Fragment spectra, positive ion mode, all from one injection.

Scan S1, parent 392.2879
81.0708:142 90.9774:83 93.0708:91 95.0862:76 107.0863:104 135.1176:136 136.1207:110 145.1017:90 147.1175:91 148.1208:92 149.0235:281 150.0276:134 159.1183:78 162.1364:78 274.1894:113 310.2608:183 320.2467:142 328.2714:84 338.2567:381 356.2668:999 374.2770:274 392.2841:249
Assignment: Composition C24H39O4+; not identified further. The selected precursor is its M+1 isotope peak. It comes off at 398 s.

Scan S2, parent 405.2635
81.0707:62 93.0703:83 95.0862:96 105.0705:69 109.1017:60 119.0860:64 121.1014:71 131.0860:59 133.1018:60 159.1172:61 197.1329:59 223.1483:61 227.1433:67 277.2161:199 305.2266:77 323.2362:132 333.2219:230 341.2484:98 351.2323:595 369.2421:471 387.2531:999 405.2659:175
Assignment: Likely formula C24H36O5 ([M+H]+, ion C24H37O5+). (p = 0.84). It comes off at 400 s.
Chance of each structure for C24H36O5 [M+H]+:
- 12alpha-hydroxy-3,7-diketocholanic acid, CC(CCC(=O)O)C1CCC2C3C(=O)CC4CC(=O)CCC4(C)C3CC(O)C12C, p=15%
- 3alpha,12alpha-Dihydroxy-6-oxo-5beta-chol-7-en-24-oic Acid, CC(CCC(=O)O)C1CCC2C3=CC(=O)C4CC(O)CCC4(C)C3CC(O)C21C, p=9%
- 6,7-diketolithocholic acid, CC(CCC(=O)O)C1CCC2C3C(=O)C(=O)C4CC(O)CCC4(C)C3CCC12C, p=4%
- 3alpha-Hydroxy-1,7-dioxo-5beta-cholan-24-oic Acid, CC(CCC(=O)O)C1CCC2C3C(=O)CC4CC(O)CC(=O)C4(C)C3CCC12C, p=4%
- 2beta,3beta-Dihydroxy-6-oxo-5alpha-chol-7-en-24-oic acid, CC(CCC(=O)O)C1CCC2C3=CC(=O)C4CC(O)C(O)CC4(C)C3CCC21C, p=3%
- none of these, p=65%
Peak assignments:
- 405.2659 C24H37O5+ (precursor)
- 387.2531 C24H35O4+
- 351.2323 C24H31O2+
- 341.2484 C23H33O2+
- 333.2219 C24H29O+
- 305.2266 C23H29+
- 277.2161 C18H29O2+
- 227.1433 C16H19O+
- 197.1329 C15H17+
- 159.1172 C12H15+
- 133.1018 C10H13+
- 131.0860 C10H11+
- 121.1014 C9H13+
- 119.0860 C9H11+
- 109.1017 C8H13+
- 105.0705 C8H9+
- 95.0862 C7H11+
- 93.0703 C7H9+
- 81.0707 C6H9+

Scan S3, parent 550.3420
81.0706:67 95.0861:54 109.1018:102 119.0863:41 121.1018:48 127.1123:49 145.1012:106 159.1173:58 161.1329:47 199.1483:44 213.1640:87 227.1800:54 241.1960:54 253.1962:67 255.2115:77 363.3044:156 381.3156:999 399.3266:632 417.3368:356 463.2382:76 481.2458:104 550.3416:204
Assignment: Likely formula C27H48O8S ([M+NH4]+, ion C27H52NO8S+). It comes off at 402 s.

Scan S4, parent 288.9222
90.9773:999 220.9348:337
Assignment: Reads as inorganic or metal-containing ion. This scan alone may not settle the call. (p = 0.78). It comes off at 404 s.

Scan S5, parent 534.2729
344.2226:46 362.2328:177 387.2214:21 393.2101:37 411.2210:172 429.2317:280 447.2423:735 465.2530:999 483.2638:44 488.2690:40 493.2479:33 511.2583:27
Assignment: Ranked ion formulas (unconfirmed): C32H37N3NaO3+, score 0.12. It comes off at 410 s.

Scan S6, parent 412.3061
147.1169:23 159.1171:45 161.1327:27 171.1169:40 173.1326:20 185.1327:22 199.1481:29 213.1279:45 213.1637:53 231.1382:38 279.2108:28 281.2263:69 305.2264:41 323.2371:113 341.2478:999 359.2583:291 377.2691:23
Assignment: Tentatively Norcholic acid, CC(CC(=O)O)C1CCC2C3C(O)CC4CC(O)CCC4(C)C3CC(O)C12C (C23H38O5, [M+NH4]+). Class: Steroids and steroid derivatives. (p = 0.53). It comes off at 416 s.
Chance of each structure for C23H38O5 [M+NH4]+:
- Norcholic acid, CC(CC(=O)O)C1CCC2C3C(O)CC4CC(O)CCC4(C)C3CC(O)C12C, p=53%
- CC(CCC(=O)O)C1CCC2C1C(O)CC1C2C(O)CC2CC(O)CCC21C, p=8%
- CC(CCC(=O)O)C1CCC2C3C(O)CC4CC(O)CCC4C3CC(O)C12C, p=5%
- Noravicholic acid, CC(CC(=O)O)C1C(O)CC2C3C(O)CC4CC(O)CCC4(C)C3CCC21C, p=4%
- CC(CCC(=O)O)C1C(O)CC2C1CCC1C2C(O)CC2CC(O)CCC21C, p=4%
- none of these, p=26%
Peak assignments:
- 359.2583 C23H35O3+
- 341.2478 C23H33O2+
- 323.2371 C23H31O+
- 281.2263 C21H29+
- 213.1637 C16H21+
- 213.1279 C15H17O+
- 159.1171 C12H15+

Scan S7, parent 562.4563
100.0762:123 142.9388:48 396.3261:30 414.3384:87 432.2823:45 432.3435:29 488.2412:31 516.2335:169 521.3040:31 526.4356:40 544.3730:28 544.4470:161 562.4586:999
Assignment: Composition C33H60N3O4+; not identified further. It comes off at 417 s.

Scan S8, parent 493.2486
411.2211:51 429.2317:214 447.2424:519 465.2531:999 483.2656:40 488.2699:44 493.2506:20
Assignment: Ranked ion formulas (unconfirmed): C23H43O7P2+, score 0.30. It comes off at 419 s.

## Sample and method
Species: Mus musculus
Instrument: Q Exactive
Preparation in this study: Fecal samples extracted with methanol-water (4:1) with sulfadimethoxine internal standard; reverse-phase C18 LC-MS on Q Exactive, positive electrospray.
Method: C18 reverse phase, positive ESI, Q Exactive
Health: healthy
Extract: methanol-water (4:1)
Treatment: iron-enriched diet (0.6% Fe)
Material: feces
Time: day 82
Dataset: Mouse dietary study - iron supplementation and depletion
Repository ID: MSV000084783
